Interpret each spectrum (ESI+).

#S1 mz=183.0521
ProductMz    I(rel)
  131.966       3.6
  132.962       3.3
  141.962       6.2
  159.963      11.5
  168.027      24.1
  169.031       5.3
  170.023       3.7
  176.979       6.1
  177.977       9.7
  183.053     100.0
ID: Likely inorganic or metal-containing ion. This scan alone may not settle the call. Estimated probability 0.78. RT = 2.9 min

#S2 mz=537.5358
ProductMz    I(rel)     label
  281.296      20.4 C18H37N2+
  282.280      74.2 C18H36NO+
  283.281      14.8
  299.307      54.7 C18H39N2O+
  300.310      13.6
  444.800       3.7
  489.800      11.2
  490.818       3.9
  507.819       5.0
  537.538     100.0 precursor
ID: [M+H]+ of C34H68N2O2; a weak lead is N-[2-(hexadecanoylamino)ethyl]hexadecanamide, CCCCCCCCCCCCCCCC(=O)NCCNC(=O)CCCCCCCCCCCCCCC or something close to it. Class: Fatty Acyls. This scan alone may not settle the call. Estimated probability 0.63. RT = 6.0 min.
Structure candidates for C34H68N2O2 [M+H]+, most likely first: 63% N-[2-(hexadecanoylamino)ethyl]hexadecanamide, CCCCCCCCCCCCCCCC(=O)NCCNC(=O)CCCCCCCCCCCCCCC | 37% something else

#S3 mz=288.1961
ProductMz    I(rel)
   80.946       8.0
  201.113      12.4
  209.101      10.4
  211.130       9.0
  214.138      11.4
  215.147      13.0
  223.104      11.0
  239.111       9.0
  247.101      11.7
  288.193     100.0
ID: Best ion formula, uncertain: C18H26NO2+. This scan alone may not settle the call. RT = 3.1 min

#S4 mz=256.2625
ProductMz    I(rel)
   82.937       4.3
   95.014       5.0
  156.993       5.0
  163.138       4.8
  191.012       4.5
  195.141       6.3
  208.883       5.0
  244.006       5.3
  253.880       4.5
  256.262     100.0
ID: Best ion formula, uncertain: C16H34NO+. This scan alone may not settle the call. RT = 5.1 min

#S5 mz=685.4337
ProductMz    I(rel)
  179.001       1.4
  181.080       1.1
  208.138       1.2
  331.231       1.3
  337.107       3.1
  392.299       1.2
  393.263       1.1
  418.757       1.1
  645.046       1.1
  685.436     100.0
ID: The ion is C42H63NaO4P+. Another ion of the same compound would help confirm this. RT = 6.3 min

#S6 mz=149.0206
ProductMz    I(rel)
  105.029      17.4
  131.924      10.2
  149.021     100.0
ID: Best ion formula, uncertain: C6H6NaO3+. This scan alone may not settle the call. RT = 4.7 min

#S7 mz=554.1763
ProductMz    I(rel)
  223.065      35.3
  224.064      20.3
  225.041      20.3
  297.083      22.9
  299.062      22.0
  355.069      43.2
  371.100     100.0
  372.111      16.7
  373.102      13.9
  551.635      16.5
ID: Likely siloxane background ion. This scan alone may not settle the call. Estimated probability 0.93. RT = 5.4 min

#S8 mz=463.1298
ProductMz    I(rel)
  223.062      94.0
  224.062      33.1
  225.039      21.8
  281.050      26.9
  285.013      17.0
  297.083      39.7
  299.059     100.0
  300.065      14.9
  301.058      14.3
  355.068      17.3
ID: No confident match or formula. RT = 5.1 min

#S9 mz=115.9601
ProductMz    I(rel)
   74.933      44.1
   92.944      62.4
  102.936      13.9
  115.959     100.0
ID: Likely inorganic or metal-containing ion. Estimated probability 0.80. RT = 6.7 min

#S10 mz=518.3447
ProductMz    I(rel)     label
  235.050      21.6 C12H12O3P+
  291.112      15.4 C16H20O3P+
  347.174      58.1 C20H28O3P+
  373.286       8.1
  403.249      50.2
  404.245       8.3
  404.288       8.6 C21H43NO4P+
  459.300     100.0 C28H44O3P+ loss of C2H5NO
  460.308      12.5
  481.288      10.4
ID: Best ion formula, uncertain: C30H49NO4P+. This scan alone may not settle the call. Estimated probability 0.70. RT = 6.0 min.
Structure candidates for C30H45O4P [M+NH4]+, most likely first: 12% CC(=O)OP(Oc1ccc(C(C)(C)C)cc1C(C)(C)C)Oc1ccc(C(C)(C)C)cc1C(C)(C)C (in silico) | 88% something else

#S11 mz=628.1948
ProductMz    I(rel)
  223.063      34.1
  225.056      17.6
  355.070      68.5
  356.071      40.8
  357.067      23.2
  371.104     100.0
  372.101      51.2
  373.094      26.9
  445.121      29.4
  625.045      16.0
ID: Likely siloxane background ion. Estimated probability 0.95. RT = 5.7 min

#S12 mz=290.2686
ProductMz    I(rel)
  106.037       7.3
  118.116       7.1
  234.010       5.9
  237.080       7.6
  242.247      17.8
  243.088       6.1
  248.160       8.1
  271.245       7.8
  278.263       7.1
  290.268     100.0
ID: Best ion formula, uncertain: C16H36NO3+. This scan alone may not settle the call. RT = 3.8 min

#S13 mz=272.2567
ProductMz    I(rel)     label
   80.942       7.5
  143.989       6.4
  169.036       9.4
  215.147       7.2
  218.909       6.4
  226.000       6.9
  230.950      13.3
  254.246      75.7 C16H32NO+ loss of H2O
  255.253       7.7
  272.260     100.0 precursor
ID: Best ion formula, uncertain: C16H34NO2+. Estimated probability 0.74. RT = 3.8 min.
Structure candidates for C16H33NO2 [M+H]+, most likely first: 12% 3-dehydrohexadecasphinganine, CCCCCCCCCCCCCC(=O)C(N)CO | 88% something else

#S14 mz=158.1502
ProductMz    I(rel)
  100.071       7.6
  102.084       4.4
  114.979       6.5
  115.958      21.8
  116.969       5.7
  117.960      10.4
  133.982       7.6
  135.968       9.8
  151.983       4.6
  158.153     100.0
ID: Likely inorganic or metal-containing ion. This scan alone may not settle the call. Estimated probability 0.74. RT = 6.5 min

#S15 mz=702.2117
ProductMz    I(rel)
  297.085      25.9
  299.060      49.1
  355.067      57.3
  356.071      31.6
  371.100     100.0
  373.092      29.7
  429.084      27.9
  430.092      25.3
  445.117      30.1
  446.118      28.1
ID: Likely siloxane background ion. This scan alone may not settle the call. Estimated probability 0.93. RT = 6.1 min

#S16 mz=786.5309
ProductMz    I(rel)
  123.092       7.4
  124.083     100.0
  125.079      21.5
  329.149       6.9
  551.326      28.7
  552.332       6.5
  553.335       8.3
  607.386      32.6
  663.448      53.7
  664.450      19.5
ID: Best ion formula, uncertain: C42H77NO10P+. This scan alone may not settle the call. RT = 6.4 min

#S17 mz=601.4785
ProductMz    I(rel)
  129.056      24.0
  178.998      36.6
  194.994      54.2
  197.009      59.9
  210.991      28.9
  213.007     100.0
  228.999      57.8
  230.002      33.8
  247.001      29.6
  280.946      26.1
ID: Best ion formula, uncertain: C36H66NaO5+. Another ion of the same compound would help confirm this. RT = 6.3 min

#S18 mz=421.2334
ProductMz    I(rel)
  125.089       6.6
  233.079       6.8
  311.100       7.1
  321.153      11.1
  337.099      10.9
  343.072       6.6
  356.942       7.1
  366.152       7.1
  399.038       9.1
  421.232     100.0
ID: Best ion formula, uncertain: C18H39NaO7P+. This scan alone may not settle the call. RT = 4.6 min

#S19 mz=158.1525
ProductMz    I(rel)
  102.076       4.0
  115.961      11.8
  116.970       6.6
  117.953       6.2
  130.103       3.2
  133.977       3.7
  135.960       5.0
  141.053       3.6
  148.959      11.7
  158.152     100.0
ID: Likely inorganic or metal-containing ion. This scan alone may not settle the call. Estimated probability 0.70. RT = 6.5 min

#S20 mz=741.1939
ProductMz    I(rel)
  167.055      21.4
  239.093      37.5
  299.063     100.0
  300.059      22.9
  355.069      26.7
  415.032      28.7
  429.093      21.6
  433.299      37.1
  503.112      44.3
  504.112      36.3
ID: Likely siloxane background ion. Estimated probability 0.95. RT = 6.4 min

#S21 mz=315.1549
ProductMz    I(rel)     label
  105.032       3.1
  149.057     100.0
  150.061      10.7
  269.114       2.7
  271.129       2.7
  284.135       3.5
  284.174       2.7
  286.150       3.7
  287.158       5.6 C16H24NaO3+ loss of CO
  315.153      21.6 precursor
ID: Best ion formula, uncertain: C17H24NaO4+. Another ion of the same compound would help confirm this. Estimated probability 0.83. RT = 3.2 min

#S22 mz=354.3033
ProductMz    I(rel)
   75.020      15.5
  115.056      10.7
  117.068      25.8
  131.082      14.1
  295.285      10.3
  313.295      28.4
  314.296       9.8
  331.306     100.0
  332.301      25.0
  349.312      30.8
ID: Not annotated. RT = 5.8 min

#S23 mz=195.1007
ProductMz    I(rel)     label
  124.084       7.8
  133.082      14.5
  135.116       7.0
  139.039       6.4 C7H7O3+ loss of C4H8
  149.058       8.1 C9H9O2+ loss of C2H6O
  149.128       7.0
  167.068     100.0 C9H11O3+ loss of C2H4
  168.068      11.1
  181.999      10.3
  195.100      39.0 precursor
ID: C11H15O3+; most likely C11H14O3 as [M+H]+. No structure assigned. Estimated probability 0.89. RT = 4.1 min

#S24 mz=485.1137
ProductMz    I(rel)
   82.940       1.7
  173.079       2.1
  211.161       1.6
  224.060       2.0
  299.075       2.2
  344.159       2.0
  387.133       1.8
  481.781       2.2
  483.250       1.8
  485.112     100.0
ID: Best ion formula, uncertain: C23H21F3N2NaO3S+. Another ion of the same compound would help confirm this. RT = 5.1 min

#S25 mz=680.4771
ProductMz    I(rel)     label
  261.228       9.7
  337.106      39.2
  365.138      77.9
  366.141      31.5
  495.265      34.3 C30H40O4P+
  551.300      19.1
  607.388      35.4 C38H56O4P+ loss of C4H11N
  608.384      17.7 C37H55NO4P+ loss of C5H12
  663.453     100.0 C42H64O4P+ loss of NH3
  664.464      42.0
ID: [M+NH4]+ of C42H63O4P, probably Tris(2,4-di-tert-butylphenyl)phosphate, CC(C)(C)c1ccc(OP(=O)(Oc2ccc(C(C)(C)C)cc2C(C)(C)C)Oc2ccc(C(C)(C)C)cc2C(C)(C)C)c(C(C)(C)C)c1. Class: Organic phosphoric acids and derivatives. This scan alone may not settle the call. Estimated probability 0.73. RT = 6.4 min.
Structure candidates for C42H63O4P [M+NH4]+, most likely first: 73% Tris(2,4-di-tert-butylphenyl)phosphate, CC(C)(C)c1ccc(OP(=O)(Oc2ccc(C(C)(C)C)cc2C(C)(C)C)Oc2ccc(C(C)(C)C)cc2C(C)(C)C)c(C(C)(C)C)c1 | 27% something else

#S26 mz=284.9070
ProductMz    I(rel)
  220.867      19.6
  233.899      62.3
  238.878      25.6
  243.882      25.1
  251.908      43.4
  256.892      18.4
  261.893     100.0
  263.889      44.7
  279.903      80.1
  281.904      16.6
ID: Likely inorganic or metal-containing ion. Estimated probability 0.80. RT = 6.6 min

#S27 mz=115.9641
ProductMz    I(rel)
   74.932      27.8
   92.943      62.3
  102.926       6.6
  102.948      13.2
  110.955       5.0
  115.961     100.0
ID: Likely inorganic or metal-containing ion. This scan alone may not settle the call. Estimated probability 0.77. RT = 6.2 min

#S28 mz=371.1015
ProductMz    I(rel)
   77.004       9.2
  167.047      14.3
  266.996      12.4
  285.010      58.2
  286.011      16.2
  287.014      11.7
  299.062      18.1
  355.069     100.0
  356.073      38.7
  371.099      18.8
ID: Likely siloxane background ion. Estimated probability 0.95. RT = 5.7 min

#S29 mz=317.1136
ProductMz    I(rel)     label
   95.046       4.4 C4H8NaO+
  105.031       8.3 C5H6NaO+
  149.057     100.0 C7H10NaO2+
  150.060      39.1
  207.031       4.8
  223.056       5.2
  263.120       5.0
  279.025       4.6
  294.024       4.8
  317.111      20.6 precursor
ID: Best ion formula, uncertain: C19H18NaO3+. Another ion of the same compound would help confirm this. Estimated probability 0.75. RT = 3.3 min

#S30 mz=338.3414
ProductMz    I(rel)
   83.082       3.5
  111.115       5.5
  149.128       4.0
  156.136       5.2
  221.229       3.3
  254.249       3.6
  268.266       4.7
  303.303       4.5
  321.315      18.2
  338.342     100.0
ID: C22H44NO+; most likely C22H43NO as [M+H]+. No structure assigned. RT = 5.9 min

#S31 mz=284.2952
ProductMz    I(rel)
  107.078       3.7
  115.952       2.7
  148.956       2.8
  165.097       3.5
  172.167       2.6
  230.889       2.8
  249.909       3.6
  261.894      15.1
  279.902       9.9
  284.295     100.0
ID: Best ion formula, uncertain: C18H38NO+. RT = 5.5 min

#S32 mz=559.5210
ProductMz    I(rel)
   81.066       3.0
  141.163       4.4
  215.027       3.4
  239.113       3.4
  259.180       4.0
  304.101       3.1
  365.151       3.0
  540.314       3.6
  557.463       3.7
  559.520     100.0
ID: The ion is C34H68N2NaO2+. Another ion of the same compound would help confirm this. RT = 6.0 min

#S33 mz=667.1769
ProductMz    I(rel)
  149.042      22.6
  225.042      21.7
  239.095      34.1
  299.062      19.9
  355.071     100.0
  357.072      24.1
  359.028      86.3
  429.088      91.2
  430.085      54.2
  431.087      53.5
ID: Likely siloxane background ion. Estimated probability 0.95. RT = 6.1 min

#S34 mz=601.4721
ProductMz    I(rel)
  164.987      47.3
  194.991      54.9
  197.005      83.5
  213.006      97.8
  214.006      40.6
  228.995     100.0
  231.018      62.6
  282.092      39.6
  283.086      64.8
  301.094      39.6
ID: Best ion formula, uncertain: C38H63O5+. What was isolated is the M+2 isotope of that ion. RT = 6.5 min

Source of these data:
Organism or sample type: Homo sapiens
Instrument: maXis
Run type: standard
Data set: DrugMetabolism
Keywords: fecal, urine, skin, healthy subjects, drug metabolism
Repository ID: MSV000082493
